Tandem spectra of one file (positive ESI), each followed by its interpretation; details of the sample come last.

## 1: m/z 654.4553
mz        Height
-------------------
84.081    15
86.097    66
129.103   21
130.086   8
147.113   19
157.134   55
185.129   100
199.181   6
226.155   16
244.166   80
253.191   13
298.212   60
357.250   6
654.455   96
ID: Fragments with one fitting formula: 157.134 C8H17N2O+, 147.113 C6H15N2O2+, 130.086 C6H12NO2+, 129.103 C6H13N2O+, 86.097 C5H12N+. Possible markers: 86.097 (leucine or isoleucine immonium). No confident formula. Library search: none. RT = 249 s

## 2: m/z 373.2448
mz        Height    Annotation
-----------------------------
83.061    13        C4H7N2+
84.045    11        C4H6NO+
86.097    100       C5H12N+
101.071   6         C4H9N2O+
129.066   11        C5H9N2O2+
132.102   52        C6H14NO2+
141.066   6         C6H9N2O2+
196.145   56        C10H18N3O+
197.129   42        C10H17N2O2+
214.155   19        C10H20N3O2+
224.139   21        C11H18N3O2+
225.123   8         C11H17N2O3+
242.150   22        C11H20N3O3+
355.234   29        C17H31N4O4+ (loss of H2O)
ID: Tentatively Gln-Leu-Ile, CCC(C)C(NC(=O)C(CC(C)C)NC(=O)C(N)CCC(N)=O)C(=O)O or a related isomer (C17H32N4O5, [M+H]+). Class: Carboxylic acids and derivatives. Confidence 0.51. RT = 249 s

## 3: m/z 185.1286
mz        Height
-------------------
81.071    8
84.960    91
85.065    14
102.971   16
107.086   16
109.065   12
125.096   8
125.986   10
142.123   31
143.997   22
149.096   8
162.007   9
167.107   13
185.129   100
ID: Best ion formula, uncertain: C9H17N2O2+. This spectrum alone may not be enough to confirm it. RT = 250 s

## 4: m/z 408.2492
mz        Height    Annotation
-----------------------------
86.097    100       C5H12N+
110.072   30        C5H8N3+
120.081   13        C8H10N+
131.082   22        C5H11N2O2+
159.077   6         C6H11N2O3+
167.093   13
182.081   6         C9H12NO3+
195.088   14
199.181   40        C11H23N2O+
227.175   19        C12H23N2O2+
263.139   27        C14H19N2O3+
295.166   7         C15H23N2O4+
325.162   7
353.156   9
ID: [M+H]+ of C21H33N3O5; probably Leu-Leu-Tyr, CC(C)CC(N)C(=O)NC(CC(C)C)C(=O)NC(Cc1ccc(O)cc1)C(=O)O or a near isomer. Confidence 0.82. RT = 250 s.
Structure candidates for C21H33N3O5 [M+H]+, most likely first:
Leu-Leu-Tyr, CC(C)CC(N)C(=O)NC(CC(C)C)C(=O)NC(Cc1ccc(O)cc1)C(=O)O: 20%
Leu-Ile-Tyr, CCC(C)C(NC(=O)C(N)CC(C)C)C(=O)NC(Cc1ccc(O)cc1)C(=O)O: 5%
Ile-Leu-Tyr, CCC(C)C(N)C(=O)NC(CC(C)C)C(=O)NC(Cc1ccc(O)cc1)C(=O)O: 4%
not listed: 71%

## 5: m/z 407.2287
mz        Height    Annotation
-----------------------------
86.097    93        C5H12N+
115.087   9         C5H11N2O+
120.081   100       C8H10N+
143.081   11        C6H11N2O2+
143.118   32        C7H15N2O+
166.087   27        C9H12NO2+
171.113   25        C8H15N2O2+
189.124   63        C8H17N2O3+
191.118   83        C11H15N2O+
197.129   11        C10H17N2O2+
219.113   49        C12H15N2O2+
237.123   18        C12H17N2O3+
242.150   14        C11H20N3O3+
265.154   11
ID: C20H31N4O5+; most likely C20H30N4O5 as [M+H]+. No structure assigned. Class: Polypeptides. Confidence 0.93. RT = 251 s.
Structure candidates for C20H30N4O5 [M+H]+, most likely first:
CCC(C)C(NC(=O)CNC(=O)C(Cc1ccccc1)NC(=O)C(C)N)C(=O)O (in silico): 10%
CC(C)CC(NC(=O)CNC(=O)C(Cc1ccccc1)NC(=O)C(C)N)C(=O)O (in silico): 3%
not listed: 87%

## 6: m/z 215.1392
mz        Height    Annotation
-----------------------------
83.086    2         C6H11+
85.040    10        C3H5N2O+
93.070    4         C7H9+
95.050    3         C6H7O+
95.086    25        C7H11+
99.045    15        C5H7O2+
109.102   8         C8H13+
113.060   3         C6H9O2+
126.128   4         C8H16N+ (loss of C2H3NO3)
137.096   3         C9H13O+ (loss of CH6N2O2)
154.123   21        C9H16NO+ (loss of CH3NO2)
155.107   58        C9H15O2+ (loss of CH4N2O)
171.065   4
215.139   100       C10H19N2O3+ (precursor)
ID: Best ion formula, uncertain: C10H19N2O3+. Confidence 0.83. RT = 251 s

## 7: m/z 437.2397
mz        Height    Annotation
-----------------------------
86.097    100       C5H12N+
120.081   46        C8H10N+
129.102   25        C6H13N2O+
157.097   17        C7H13N2O2+
166.086   40        C9H12NO2+
169.134   37        C9H17N2O+
173.129   26        C8H17N2O2+
187.144   47        C9H19N2O2+
207.113   29        C11H15N2O2+
215.139   26        C10H19N2O3+
221.129   41        C12H17N2O2+
223.107   20        C11H15N2O3+
235.108   16        C12H15N2O3+
249.123   22        C13H17N2O3+
ID: C21H33N4O6+; most likely C21H32N4O6 as [M+H]+. No structure assigned. Confidence 0.70. RT = 251 s

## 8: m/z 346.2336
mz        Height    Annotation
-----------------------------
84.045    2
86.097    21        C5H12N+
101.071   15        C4H9N2O+
132.102   2
142.123   4
143.118   6         C7H15N2O+
187.144   100       C9H19N2O2+
215.139   25        C10H19N2O3+
245.186   3
ID: Tentatively Thr-Ile-Leu, CCC(C)C(NC(=O)C(N)C(C)O)C(=O)NC(CC(C)C)C(=O)O or a related isomer (C16H31N3O5, [M+H]+). Class: Polypeptides. Confidence 0.51. RT = 252 s.
Structure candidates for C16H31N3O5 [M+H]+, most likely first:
Thr-Ile-Leu, CCC(C)C(NC(=O)C(N)C(C)O)C(=O)NC(CC(C)C)C(=O)O: 9%
Thr-Ile-Ile, CCC(C)C(NC(=O)C(NC(=O)C(N)C(C)O)C(C)CC)C(=O)O: 5%
Thr-Leu-Leu, CC(C)CC(NC(=O)C(CC(C)C)NC(=O)C(N)C(C)O)C(=O)O: 5%
Thr-Leu-Ile, CCC(C)C(NC(=O)C(CC(C)C)NC(=O)C(N)C(C)O)C(=O)O: 4%
not listed: 77%

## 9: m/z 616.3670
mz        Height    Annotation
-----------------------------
86.097    64        C5H12N+
133.061   37        C4H9N2O3+
143.118   9         C7H15N2O+
157.134   27        C8H17N2O+
171.113   15        C8H15N2O2+
173.129   75        C8H17N2O2+
185.128   16        C9H17N2O2+
201.123   100       C9H17N2O3+
246.145   17        C10H20N3O4+
255.170   12        C13H23N2O3+
300.192   77        C14H26N3O4+
353.218   24
371.229   73
484.314   16        C23H42N5O6+
ID: Best ion formula, uncertain: C27H50N7O9+. Confidence 0.59. RT = 253 s

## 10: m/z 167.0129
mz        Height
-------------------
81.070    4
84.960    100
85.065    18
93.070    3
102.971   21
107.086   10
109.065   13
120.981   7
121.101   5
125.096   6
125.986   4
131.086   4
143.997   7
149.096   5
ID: Probably not a sample metabolite as such: calcium adduct ion, CaC5H7N2O2+. Confidence 0.54. RT = 254 s

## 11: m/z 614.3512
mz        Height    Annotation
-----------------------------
86.097    27        C5H12N+
127.087   6         C6H11N2O+
129.066   12        C5H9N2O2+
143.118   8         C7H15N2O+
155.082   64        C7H11N2O2+
171.113   8         C8H15N2O2+
196.144   13        C10H18N3O+
197.129   10        C10H17N2O2+
214.155   19        C10H20N3O2+
219.134   13        C9H19N2O4+
224.140   6         C11H18N3O2+
240.170   7
268.166   35        C13H22N3O3+
373.209   100       C16H29N4O6+
ID: Best ion formula, uncertain: C27H48N7O9+. Confidence 0.60. RT = 254 s

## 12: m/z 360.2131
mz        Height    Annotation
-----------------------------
86.097    34        C5H12N+
87.100    2
88.040    3
120.081   4
132.102   5         C6H14NO2+
141.102   7         C7H13N2O+
155.118   2
156.102   8         C8H14NO2+
181.086   3
182.090   6
183.113   6         C9H15N2O2+
200.140   7         C9H18N3O2+
201.124   100       C9H17N2O3+
229.118   14        C10H17N2O4+
ID: Tentatively Asp-Leu-Ile, CCC(C)C(NC(=O)C(CC(C)C)NC(=O)C(N)CC(=O)O)C(=O)O or a related isomer (C16H29N3O6, [M+H]+). Class: Polypeptides. Confidence 0.51. RT = 255 s.
Structure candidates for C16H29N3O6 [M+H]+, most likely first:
Asp-Ile-Ile, CCC(C)C(NC(=O)C(NC(=O)C(N)CC(=O)O)C(C)CC)C(=O)O: 11%
Asp-Leu-Ile, CCC(C)C(NC(=O)C(CC(C)C)NC(=O)C(N)CC(=O)O)C(=O)O: 8%
Asp-Leu-Leu, CC(C)CC(NC(=O)C(CC(C)C)NC(=O)C(N)CC(=O)O)C(=O)O: 7%
Asp-Ile-Leu, CCC(C)C(NC(=O)C(N)CC(=O)O)C(=O)NC(CC(C)C)C(=O)O: 7%
not listed: 67%

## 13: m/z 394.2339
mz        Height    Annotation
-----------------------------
86.097    10        C5H12N+
91.055    2
132.102   3
136.076   100       C8H10NO+
235.144   53        C13H19N2O2+
249.160   4         C14H21N2O2+
263.139   16        C14H19N2O3+
295.165   12        C15H23N2O4+ (loss of C5H9NO)
ID: Tentatively Tyr-Leu-Val, CC(C)CC(NC(=O)C(N)Cc1ccc(O)cc1)C(=O)NC(C(=O)O)C(C)C or a related isomer (C20H31N3O5, [M+H]+). Class: Carboxylic acids and derivatives. Confidence 0.52. RT = 256 s.
Structure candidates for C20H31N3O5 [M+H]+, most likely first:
Tyr-Leu-Val, CC(C)CC(NC(=O)C(N)Cc1ccc(O)cc1)C(=O)NC(C(=O)O)C(C)C: 35%
Tyr-Ile-Val, CCC(C)C(NC(=O)C(N)Cc1ccc(O)cc1)C(=O)NC(C(=O)O)C(C)C: 5%
Tyr-Val-Leu, CC(C)CC(NC(=O)C(NC(=O)C(N)Cc1ccc(O)cc1)C(C)C)C(=O)O: 4%
not listed: 56%

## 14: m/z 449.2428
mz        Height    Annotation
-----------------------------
86.097    93        C5H12N+
113.071   8         C5H9N2O+
141.066   13        C6H9N2O2+
177.069   21
180.113   14        C9H14N3O+
195.102   6         C11H15O3+
205.064   57
226.120   13        C10H16N3O3+
226.155   23        C11H20N3O2+
236.139   6         C12H18N3O2+
245.186   6         C12H25N2O3+
254.150   38        C12H20N3O3+
290.153   22        C12H24N3O3S+
318.148   100       C13H24N3O4S+
ID: C19H37N4O6S+; most likely C19H36N4O6S as [M+H]+. No structure assigned. Class: Polypeptides. Confidence 0.75. RT = 256 s

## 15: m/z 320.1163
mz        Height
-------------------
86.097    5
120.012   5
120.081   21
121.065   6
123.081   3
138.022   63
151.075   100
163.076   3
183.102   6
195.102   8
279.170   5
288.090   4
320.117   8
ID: Formula candidates: C13H22NO6S+, score 0.89. Assuming C13H22NO6S+: fragments: 288.090 C12H18NO5S+, 195.102 C11H15O3+, 183.102 C10H15O3+, 151.075 C9H11O2+, 138.022 C3H8NO3S+, 121.065 C8H9O+, 120.081 C8H10N+, 120.012 C3H6NO2S+, 86.097 C5H12N+. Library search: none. RT = 256 s

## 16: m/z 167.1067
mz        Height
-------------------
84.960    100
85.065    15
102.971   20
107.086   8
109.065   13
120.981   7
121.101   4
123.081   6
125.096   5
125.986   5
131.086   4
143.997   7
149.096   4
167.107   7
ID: C10H15O2+; most likely C10H14O2 as [M+H]+. No structure assigned. Some main peaks are unassigned, so the spectrum may be mixed. RT = 257 s

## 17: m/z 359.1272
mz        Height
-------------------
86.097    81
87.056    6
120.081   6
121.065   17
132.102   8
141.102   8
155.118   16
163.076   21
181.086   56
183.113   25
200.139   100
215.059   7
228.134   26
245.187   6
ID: Fragments with one fitting formula: 155.118 C8H15N2O+, 141.102 C7H13N2O+, 132.102 C6H14NO2+, 121.065 C8H9O+, 120.081 C8H10N+, 87.056 C3H7N2O+, 86.097 C5H12N+. Possible markers: 86.097 (leucine or isoleucine immonium). Formula candidates: C18H20ClN4O2+, score 0.21. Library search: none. RT = 257 s

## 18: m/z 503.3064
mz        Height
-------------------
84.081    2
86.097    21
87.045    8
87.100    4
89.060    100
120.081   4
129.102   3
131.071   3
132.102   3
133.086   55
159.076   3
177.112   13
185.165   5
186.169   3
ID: Fragments with one fitting formula: 133.086 C6H13O3+, 89.060 C4H9O2+, 87.045 C4H7O2+, 86.097 C5H12N+. Possible markers: 133.086 (polyethylene glycol unit), 89.060 (polyethylene glycol unit), 86.097 (leucine or isoleucine immonium). No confident formula. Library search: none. RT = 257 s

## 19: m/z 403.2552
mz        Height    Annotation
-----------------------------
86.097    82        C5H12N+
87.056    7         C3H7N2O+
101.071   8         C4H9N2O+
128.107   7         C7H14NO+
132.102   26        C6H14NO2+
157.134   10        C8H17N2O+
159.076   7         C6H11N2O3+
173.128   100       C8H17N2O2+
187.144   71        C9H19N2O2+
201.123   39        C9H17N2O3+
203.139   43        C9H19N2O3+
215.139   17        C10H19N2O3+
245.186   10        C12H25N2O3+
272.160   15        C12H22N3O4+
ID: Best ion formula, uncertain: C18H35N4O6+. Confidence 0.60. RT = 259 s

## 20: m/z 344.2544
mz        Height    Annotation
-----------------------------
86.097    100       C5H12N+
132.102   3
143.118   3
185.165   88        C10H21N2O+
199.181   8         C11H23N2O+
213.160   29        C11H21N2O2+
227.175   3
245.186   7         C12H25N2O3+ (loss of C5H9NO)
ID: Tentatively Val-Leu-Ile, CCC(C)C(NC(=O)C(CC(C)C)NC(=O)C(N)C(C)C)C(=O)O or a related isomer (C17H33N3O4, [M+H]+). Class: Polypeptides. Confidence 0.51. RT = 261 s

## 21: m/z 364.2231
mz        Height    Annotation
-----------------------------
86.097    3
120.081   10        C8H10N+
166.086   12        C9H12NO2+
169.122   2
171.149   100       C9H19N2O+
199.144   44        C10H19N2O2+
229.155   4
251.164   3
265.155   7         C14H21N2O3+ (loss of C5H9NO)
269.149   3
364.221   5         C19H30N3O4+ (precursor)
ID: [M+H]+ of C19H29N3O4; probably Val-Val-Phe, CC(C)C(N)C(=O)NC(C(=O)NC(Cc1ccccc1)C(=O)O)C(C)C or a near isomer. Class: Polypeptides. Confidence 0.75. RT = 265 s.
Structure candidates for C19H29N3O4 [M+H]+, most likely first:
Val-Val-Phe, CC(C)C(N)C(=O)NC(C(=O)NC(Cc1ccccc1)C(=O)O)C(C)C: 75%
not listed: 25%

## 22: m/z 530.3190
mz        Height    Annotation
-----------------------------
84.081    4         C5H10N+
86.097    61        C5H12N+
129.103   5         C6H13N2O+
143.118   5         C7H15N2O+
185.165   26        C10H21N2O+
201.123   100       C9H17N2O3+
203.139   19        C9H19N2O3+
213.160   16        C11H21N2O2+
229.118   97        C10H17N2O4+
283.166   7         C14H23N2O4+
300.156   6         C13H22N3O5+
302.206   5
328.187   56        C15H26N3O5+
441.270   5         C21H37N4O6+ (loss of C3H7NO2)
ID: C24H44N5O8+; most likely C24H43N5O8 as [M+H]+. No structure assigned. Confidence 0.71. RT = 266 s

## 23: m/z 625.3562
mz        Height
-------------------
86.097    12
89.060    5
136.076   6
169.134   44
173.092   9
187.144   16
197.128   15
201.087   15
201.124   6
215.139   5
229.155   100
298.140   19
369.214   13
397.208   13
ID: Fragments with one fitting formula: 173.092 C7H13N2O3+, 169.134 C9H17N2O+, 136.076 C8H10NO+. Formula candidates: C29H49N6O9+, score 0.13. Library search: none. RT = 267 s

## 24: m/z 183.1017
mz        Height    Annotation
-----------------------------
79.055    19        C6H7+
85.029    67        C4H5O2+ (loss of C6H10O)
95.086    20        C7H11+ (loss of C3H4O3)
113.964   100
119.086   33        C9H11+ (loss of CH2O2 + H2O)
121.065   18        C8H9O+ (loss of C2H6O2)
123.081   61        C8H11O+ (loss of C2H4O2)
125.096   35        C8H13O+ (loss of C2H2O2)
131.974   45
137.096   66        C9H13O+ (loss of CH2O2)
141.959   23
159.969   27
165.091   47        C10H13O2+ (loss of H2O)
183.102   23        C10H15O3+ (precursor)
ID: C10H15O3+; most likely C10H14O3 as [M+H]+. No structure assigned. Confidence 0.76. RT = 268 s

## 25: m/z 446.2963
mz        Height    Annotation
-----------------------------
86.097    88
87.100    15
89.060    82        C4H9O2+
103.076   100       C5H11O2+
120.081   14
132.102   21
133.086   71        C6H13O3+
147.102   44        C7H15O3+
157.134   34
158.138   24
177.112   18        C8H17O4+
243.134   25
244.137   30
429.269   21
ID: Best ion formula, uncertain: C19H44NO10+. Class: Organooxygen compounds. Confidence 0.75. RT = 270 s

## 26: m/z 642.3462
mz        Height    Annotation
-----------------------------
86.097    28        C5H12N+
88.040    7         C3H6NO2+
127.087   8         C6H11N2O+
133.061   20        C4H9N2O3+
143.118   7         C7H15N2O+
155.082   81        C7H11N2O2+
171.113   9         C8H15N2O2+
227.067   8         C9H11N2O5+
240.171   11        C12H22N3O2+
244.093   19        C9H14N3O5+
245.186   14        C12H25N2O3+
268.166   44        C13H22N3O3+
399.261   100
511.252   7         C22H35N6O8+
ID: Best ion formula, uncertain: C28H48N7O10+. Confidence 0.56. RT = 270 s

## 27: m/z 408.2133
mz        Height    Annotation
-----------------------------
84.045    16        C4H6NO+
86.097    100       C5H12N+
102.055   14        C4H8NO2+
120.081   93        C8H10N+
129.066   28        C5H9N2O2+
132.102   10        C6H14NO2+
143.118   6         C7H15N2O+
166.086   99        C9H12NO2+
170.118   12        C9H16NO2+
197.129   54        C10H17N2O2+
215.139   97        C10H19N2O3+
225.123   10        C11H17N2O3+
243.134   15        C11H19N2O4+
408.210   36        C20H30N3O6+ (precursor)
ID: Tentatively Glu-Ile-Phe, CCC(C)C(NC(=O)C(N)CCC(=O)O)C(=O)NC(Cc1ccccc1)C(=O)O or a related isomer (C20H29N3O6, [M+H]+). Class: Polypeptides. Confidence 0.53. RT = 271 s.
Structure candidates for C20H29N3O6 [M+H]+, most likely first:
Glu-Leu-Phe, CC(C)CC(NC(=O)C(N)CCC(=O)O)C(=O)NC(Cc1ccccc1)C(=O)O: 30%
Glu-Ile-Phe, CCC(C)C(NC(=O)C(N)CCC(=O)O)C(=O)NC(Cc1ccccc1)C(=O)O: 28%
not listed: 42%

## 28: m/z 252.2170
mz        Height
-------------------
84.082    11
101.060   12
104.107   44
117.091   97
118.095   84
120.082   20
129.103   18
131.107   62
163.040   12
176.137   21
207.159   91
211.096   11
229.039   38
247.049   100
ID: Neutral losses: C2H7N to 207.159. Fragments with one fitting formula: 104.107 C5H14NO+. Possible markers: 104.107 (choline). No confident formula. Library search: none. RT = 271 s

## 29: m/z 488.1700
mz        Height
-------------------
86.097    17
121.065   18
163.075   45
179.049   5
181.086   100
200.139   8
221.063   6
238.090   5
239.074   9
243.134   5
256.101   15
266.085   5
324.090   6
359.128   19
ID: Neutral losses: C5H7NO3 to 359.128. Fragments with one fitting formula: 121.065 C8H9O+, 86.097 C5H12N+. Possible markers: 86.097 (leucine or isoleucine immonium). Formula candidates: C20H30N3O9S+, score 0.47. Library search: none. RT = 275 s

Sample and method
Source: Pseudo-nitzschia australis
MS platform: Q Exactive
This injection: method: Q Exactive, positive mode, top5 DDA; extract: 20% methanol; material: cell extract
Project: Pseudonitzschia Cell Extracts 191228
Keywords: Pseudo-Nitzschia, Metabolomics, GNPS
